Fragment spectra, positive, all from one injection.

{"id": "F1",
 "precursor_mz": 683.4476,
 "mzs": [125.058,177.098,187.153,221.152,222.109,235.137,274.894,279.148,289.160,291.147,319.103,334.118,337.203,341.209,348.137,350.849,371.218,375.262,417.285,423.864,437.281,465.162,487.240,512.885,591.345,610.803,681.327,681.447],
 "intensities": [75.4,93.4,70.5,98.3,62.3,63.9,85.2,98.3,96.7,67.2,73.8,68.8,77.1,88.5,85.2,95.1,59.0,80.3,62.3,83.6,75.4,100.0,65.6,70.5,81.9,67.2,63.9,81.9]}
Best ion formula, uncertain: C37H65NO8P+. What was isolated is the M+1 isotope of that ion. Retention 405 s.

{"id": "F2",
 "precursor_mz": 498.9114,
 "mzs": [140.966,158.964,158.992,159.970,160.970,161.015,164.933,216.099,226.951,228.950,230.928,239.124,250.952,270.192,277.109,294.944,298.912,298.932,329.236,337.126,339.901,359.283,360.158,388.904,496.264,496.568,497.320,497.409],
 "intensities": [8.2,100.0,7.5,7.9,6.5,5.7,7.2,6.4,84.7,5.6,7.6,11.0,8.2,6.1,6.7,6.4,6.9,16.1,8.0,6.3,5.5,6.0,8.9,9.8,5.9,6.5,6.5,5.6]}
Likely inorganic or metal-containing ion. A better scan would help confirm this. Retention 628 s.

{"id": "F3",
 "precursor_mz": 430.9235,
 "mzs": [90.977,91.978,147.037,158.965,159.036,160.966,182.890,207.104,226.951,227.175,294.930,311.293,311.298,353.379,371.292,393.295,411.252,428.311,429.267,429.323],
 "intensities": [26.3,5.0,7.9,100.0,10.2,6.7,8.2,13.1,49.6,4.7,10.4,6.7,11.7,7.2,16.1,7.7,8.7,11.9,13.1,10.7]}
Likely inorganic or metal-containing ion. Retention 618 s.

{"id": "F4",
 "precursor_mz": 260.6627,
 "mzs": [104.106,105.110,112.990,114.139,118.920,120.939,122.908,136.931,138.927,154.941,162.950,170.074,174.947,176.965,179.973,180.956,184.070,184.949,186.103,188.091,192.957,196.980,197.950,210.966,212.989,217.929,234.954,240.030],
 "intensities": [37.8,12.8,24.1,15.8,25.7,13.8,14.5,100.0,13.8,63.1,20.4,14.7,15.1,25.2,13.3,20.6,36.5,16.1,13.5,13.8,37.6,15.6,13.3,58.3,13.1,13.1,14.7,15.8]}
Likely inorganic or metal-containing ion. A better scan would help confirm this. Retention 381 s.

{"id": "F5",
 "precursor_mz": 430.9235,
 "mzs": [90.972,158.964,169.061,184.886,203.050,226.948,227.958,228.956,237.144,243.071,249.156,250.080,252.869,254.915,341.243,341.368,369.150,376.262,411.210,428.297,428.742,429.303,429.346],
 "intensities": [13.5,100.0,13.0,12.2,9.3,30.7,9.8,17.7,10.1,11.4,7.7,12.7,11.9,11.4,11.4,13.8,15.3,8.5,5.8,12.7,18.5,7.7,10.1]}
Likely inorganic or metal-containing ion. A better scan would help confirm this. Retention 586 s.

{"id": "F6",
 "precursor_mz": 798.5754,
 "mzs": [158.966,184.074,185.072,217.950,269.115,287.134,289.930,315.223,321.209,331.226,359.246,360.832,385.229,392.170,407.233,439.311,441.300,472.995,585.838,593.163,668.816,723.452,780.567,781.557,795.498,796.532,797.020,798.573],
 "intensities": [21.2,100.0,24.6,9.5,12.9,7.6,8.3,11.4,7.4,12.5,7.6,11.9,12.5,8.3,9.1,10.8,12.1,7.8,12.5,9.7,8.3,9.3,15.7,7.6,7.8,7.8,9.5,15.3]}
Best ion formula, uncertain: C44H81NO9P+. A better scan would help confirm this. Retention 510 s.
Fragment ions: 331.226: C21H31O3+; 798.573: precursor

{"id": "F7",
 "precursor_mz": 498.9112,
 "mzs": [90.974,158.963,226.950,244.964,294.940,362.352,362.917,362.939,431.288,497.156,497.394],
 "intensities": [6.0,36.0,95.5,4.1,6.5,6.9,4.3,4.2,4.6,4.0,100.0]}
Likely inorganic or metal-containing ion. A better scan would help confirm this. Retention 594 s.

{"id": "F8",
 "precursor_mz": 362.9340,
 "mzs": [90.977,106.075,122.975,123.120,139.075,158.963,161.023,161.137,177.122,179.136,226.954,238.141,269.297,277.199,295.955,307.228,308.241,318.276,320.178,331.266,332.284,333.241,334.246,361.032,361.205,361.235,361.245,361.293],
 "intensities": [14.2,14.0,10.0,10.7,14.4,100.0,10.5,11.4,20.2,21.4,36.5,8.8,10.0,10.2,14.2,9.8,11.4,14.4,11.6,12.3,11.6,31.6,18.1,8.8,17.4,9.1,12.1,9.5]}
Likely inorganic or metal-containing ion. A better scan would help confirm this. Retention 566 s.

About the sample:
Source: Acropora yongei
MS platform: maXis
Sample: method: C18 UPLC, positive ESI, maXis Q-TOF; material: coral tissue extract; extract: 70% methanol
Dataset: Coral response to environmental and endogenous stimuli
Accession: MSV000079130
